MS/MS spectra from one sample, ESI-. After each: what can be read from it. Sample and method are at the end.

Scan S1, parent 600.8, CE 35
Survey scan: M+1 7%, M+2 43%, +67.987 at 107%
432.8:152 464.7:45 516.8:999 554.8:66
Likely inorganic or metal-containing ion. Confidence 0.65. RT = 11.0 min

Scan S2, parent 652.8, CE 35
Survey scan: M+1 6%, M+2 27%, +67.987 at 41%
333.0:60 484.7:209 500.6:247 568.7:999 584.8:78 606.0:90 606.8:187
Likely inorganic or metal-containing ion. Confidence 0.65. RT = 11.1 min

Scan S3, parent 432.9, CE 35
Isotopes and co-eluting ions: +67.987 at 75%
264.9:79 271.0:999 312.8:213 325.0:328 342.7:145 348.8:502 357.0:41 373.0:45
Likely inorganic or metal-containing ion. Confidence 0.65. RT = 11.0 min

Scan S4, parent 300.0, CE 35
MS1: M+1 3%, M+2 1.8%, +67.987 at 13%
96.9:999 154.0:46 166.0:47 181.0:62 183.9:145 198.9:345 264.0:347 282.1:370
Likely inorganic or metal-containing ion. Confidence 0.65. RT = 11.1 min

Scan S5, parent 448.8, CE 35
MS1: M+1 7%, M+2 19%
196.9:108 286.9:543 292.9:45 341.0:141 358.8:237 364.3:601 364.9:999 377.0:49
Likely inorganic or metal-containing ion. Confidence 0.65. RT = 11.1 min

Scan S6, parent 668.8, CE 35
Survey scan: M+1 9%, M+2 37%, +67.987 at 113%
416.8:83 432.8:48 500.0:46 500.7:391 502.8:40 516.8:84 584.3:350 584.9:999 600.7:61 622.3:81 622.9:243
Likely inorganic or metal-containing ion. Confidence 0.65. RT = 10.9 min

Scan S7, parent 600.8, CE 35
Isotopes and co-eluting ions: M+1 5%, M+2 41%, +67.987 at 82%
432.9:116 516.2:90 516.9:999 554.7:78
Likely inorganic or metal-containing ion. Confidence 0.65. RT = 11.0 min

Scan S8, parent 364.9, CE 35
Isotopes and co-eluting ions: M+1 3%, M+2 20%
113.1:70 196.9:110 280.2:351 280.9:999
Likely inorganic or metal-containing ion. Confidence 0.65. RT = 11.1 min

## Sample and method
Listed for the study as a whole: food metagenome, blank sample
Acquired on: LTQ-FT (Thermo Fisher Scientific)
This injection: organism: food metagenome; food: Liquid milk
Data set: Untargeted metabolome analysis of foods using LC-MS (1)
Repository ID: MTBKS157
